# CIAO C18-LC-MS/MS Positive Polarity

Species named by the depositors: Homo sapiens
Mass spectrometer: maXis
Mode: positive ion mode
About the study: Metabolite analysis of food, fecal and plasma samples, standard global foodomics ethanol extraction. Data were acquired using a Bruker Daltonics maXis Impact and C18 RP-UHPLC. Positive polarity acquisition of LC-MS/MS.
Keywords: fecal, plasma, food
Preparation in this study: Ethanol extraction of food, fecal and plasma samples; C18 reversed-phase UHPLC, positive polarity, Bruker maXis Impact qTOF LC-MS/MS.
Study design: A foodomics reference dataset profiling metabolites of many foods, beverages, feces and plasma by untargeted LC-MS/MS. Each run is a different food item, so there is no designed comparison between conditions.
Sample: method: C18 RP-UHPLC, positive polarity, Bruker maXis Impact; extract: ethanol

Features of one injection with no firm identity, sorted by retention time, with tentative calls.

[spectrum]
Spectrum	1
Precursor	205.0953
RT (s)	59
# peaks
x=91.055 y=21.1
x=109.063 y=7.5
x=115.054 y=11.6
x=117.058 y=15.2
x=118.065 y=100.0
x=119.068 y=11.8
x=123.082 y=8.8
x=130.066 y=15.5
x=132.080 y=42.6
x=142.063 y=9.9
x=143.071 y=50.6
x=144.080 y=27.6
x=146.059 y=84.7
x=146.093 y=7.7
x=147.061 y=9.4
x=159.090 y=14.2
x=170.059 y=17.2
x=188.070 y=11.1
Mass differences fit CH2O2 to 159.090. Low-mass fragments fit 144.080 C10H10N+, 132.080 C9H10N+, 118.065 C8H8N+, 115.054 C9H7+. No confident formula. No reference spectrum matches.

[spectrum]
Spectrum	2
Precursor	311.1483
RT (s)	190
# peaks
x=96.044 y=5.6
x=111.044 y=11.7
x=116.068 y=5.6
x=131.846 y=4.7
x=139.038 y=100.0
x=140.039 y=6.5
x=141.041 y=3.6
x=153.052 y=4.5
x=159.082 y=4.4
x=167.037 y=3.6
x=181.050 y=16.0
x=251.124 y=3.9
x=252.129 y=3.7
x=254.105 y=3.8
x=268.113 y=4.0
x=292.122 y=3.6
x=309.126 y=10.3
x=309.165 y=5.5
Assigned ions: 139.038 C7H7O3+, 111.044 C6H7O2+. Tentative composition C16H23O6+. (p = 0.76)

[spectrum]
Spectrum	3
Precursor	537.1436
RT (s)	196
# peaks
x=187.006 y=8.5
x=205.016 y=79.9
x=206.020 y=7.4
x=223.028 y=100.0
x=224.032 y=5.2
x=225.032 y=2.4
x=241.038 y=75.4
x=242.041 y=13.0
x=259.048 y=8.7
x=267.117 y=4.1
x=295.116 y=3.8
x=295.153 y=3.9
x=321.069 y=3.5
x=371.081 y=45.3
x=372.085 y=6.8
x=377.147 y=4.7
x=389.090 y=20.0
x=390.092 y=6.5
Candidate ion formulas, none certain: C26H25N4O7S+ (100% of fragment height). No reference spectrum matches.

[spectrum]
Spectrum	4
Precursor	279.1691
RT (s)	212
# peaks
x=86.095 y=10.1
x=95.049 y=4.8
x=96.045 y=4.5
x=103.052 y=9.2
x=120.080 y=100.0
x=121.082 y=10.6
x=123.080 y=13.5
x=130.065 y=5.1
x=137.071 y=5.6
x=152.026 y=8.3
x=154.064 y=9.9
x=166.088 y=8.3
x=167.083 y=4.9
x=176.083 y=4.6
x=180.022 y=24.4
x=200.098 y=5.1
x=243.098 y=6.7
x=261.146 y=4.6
Tentatively 2-[[(2S)-2-amino-3-phenylpropanoyl]amino]hexanoic acid, CCCCC(NC(=O)C(N)Cc1ccccc1)C(=O)O or a related isomer (C15H22N2O3, [M+H]+). Class: Carboxylic acids and derivatives. This scan alone may not settle the call. (p = 0.52)

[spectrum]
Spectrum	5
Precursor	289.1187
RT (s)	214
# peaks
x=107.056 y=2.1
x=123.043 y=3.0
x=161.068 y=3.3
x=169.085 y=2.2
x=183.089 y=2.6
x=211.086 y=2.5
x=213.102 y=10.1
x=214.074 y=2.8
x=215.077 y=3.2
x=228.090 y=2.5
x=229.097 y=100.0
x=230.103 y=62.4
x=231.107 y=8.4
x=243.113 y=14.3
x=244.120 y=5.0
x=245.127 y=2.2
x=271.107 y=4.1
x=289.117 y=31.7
Mass differences fit CH2O2 to 243.113, C2H4O2 to 229.097. Fragment formulas: 229.097 C13H13N2O2+, 213.102 C13H13N2O+. Likely formula C15H16N2O4 ([M+H]+, ion C15H17N2O4+). (p = 0.78)

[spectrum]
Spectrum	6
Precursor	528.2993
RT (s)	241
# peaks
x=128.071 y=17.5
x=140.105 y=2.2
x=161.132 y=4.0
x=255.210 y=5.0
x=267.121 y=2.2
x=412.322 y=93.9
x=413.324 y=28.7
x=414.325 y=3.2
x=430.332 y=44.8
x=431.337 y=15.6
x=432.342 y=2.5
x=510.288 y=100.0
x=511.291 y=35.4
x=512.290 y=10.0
Mass differences fit H2O to 510.288. Fragment formulas: 412.322 C24H46NO2S+, 255.210 C19H27+, 128.071 C6H10NO2+. Likely formula C27H45NO7S ([M+H]+, ion C27H46NO7S+).

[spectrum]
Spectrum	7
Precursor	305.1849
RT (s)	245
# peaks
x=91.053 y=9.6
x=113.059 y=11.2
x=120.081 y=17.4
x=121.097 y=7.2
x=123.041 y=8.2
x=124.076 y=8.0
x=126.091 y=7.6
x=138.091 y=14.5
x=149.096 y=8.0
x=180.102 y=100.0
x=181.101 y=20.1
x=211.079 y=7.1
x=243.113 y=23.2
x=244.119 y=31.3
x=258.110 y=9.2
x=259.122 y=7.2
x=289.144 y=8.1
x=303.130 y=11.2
Tentative composition C17H25N2O3+. This scan alone may not settle the call. (p = 0.80)

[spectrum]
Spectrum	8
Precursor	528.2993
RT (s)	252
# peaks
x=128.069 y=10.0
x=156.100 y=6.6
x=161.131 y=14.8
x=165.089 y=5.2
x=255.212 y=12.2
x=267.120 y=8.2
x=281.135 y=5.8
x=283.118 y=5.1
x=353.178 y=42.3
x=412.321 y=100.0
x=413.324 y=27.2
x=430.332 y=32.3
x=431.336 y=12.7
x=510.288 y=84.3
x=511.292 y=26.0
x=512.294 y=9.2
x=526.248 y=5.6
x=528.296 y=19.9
Mass differences fit H2O to 510.288. Fragments: 412.321 C24H46NO2S+, 353.178 C19H29O4S+, 281.135 C19H21S+, 267.120 C18H19S+. Likely formula C27H45NO7S ([M+H]+, ion C27H46NO7S+).

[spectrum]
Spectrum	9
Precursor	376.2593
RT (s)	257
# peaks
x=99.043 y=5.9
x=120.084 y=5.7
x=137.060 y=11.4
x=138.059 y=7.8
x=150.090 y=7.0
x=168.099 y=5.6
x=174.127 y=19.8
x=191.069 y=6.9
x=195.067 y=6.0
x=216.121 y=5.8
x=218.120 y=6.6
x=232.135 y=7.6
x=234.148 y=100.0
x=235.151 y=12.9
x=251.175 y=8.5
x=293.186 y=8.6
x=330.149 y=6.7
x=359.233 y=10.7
Assigned ions: 251.175 C14H23N2O2+, 234.148 C14H20NO2+, 174.127 C12H16N+. Tentative composition C21H34N3O3+. (p = 0.67)

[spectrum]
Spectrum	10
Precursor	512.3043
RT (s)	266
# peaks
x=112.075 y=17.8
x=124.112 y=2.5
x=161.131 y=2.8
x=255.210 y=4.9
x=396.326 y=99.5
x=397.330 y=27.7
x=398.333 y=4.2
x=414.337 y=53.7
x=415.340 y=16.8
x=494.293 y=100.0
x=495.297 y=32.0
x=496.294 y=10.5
Assigned ions: 255.210 C19H27+, 112.075 C6H10NO+. Likely formula C27H45NO6S ([M+H]+, ion C27H46NO6S+).

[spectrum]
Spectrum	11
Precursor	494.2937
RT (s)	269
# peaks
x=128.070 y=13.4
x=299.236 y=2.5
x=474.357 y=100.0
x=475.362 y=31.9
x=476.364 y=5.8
Tentative composition C27H44NO5S+. This scan alone may not settle the call. Some main peaks are unassigned, so the spectrum may be mixed.

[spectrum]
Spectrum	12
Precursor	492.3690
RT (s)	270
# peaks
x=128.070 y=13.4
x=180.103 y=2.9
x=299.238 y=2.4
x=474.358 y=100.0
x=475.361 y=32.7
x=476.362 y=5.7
Tentative composition C29H50NO5+. This scan alone may not settle the call.

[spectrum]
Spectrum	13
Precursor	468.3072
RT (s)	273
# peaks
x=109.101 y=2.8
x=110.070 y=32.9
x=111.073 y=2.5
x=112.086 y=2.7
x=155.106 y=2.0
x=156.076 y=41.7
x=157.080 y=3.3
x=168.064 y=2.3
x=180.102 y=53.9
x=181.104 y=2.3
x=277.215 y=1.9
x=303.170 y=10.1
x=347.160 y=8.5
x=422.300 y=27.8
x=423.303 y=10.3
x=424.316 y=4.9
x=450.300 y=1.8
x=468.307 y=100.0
Mass differences fit CH2O2 to 422.300. Assigned ions: 180.102 C10H14NO2+, 156.076 C6H10N3O2+, 110.070 C5H8N3+. Tentative composition C24H42N3O6+. (p = 0.77)

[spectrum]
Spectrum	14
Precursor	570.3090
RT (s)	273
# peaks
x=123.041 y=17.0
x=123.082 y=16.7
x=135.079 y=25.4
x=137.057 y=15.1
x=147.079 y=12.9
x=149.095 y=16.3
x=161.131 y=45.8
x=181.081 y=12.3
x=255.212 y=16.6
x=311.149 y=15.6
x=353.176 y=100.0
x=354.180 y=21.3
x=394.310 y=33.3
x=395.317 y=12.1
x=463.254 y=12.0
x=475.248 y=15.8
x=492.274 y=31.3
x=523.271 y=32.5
Tentative composition C29H48NO8S+. This scan alone may not settle the call. (p = 0.70)

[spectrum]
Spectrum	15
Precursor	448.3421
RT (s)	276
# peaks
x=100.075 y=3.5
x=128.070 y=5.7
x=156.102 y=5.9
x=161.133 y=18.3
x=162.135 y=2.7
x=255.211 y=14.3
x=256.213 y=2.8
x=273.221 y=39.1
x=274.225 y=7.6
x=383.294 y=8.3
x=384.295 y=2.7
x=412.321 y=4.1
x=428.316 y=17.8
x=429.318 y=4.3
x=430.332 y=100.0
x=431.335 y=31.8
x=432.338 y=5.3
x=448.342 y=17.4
Assigned ions: 156.102 C8H14NO2+, 128.070 C6H10NO2+. Composition C27H46NO4+; not identified further.
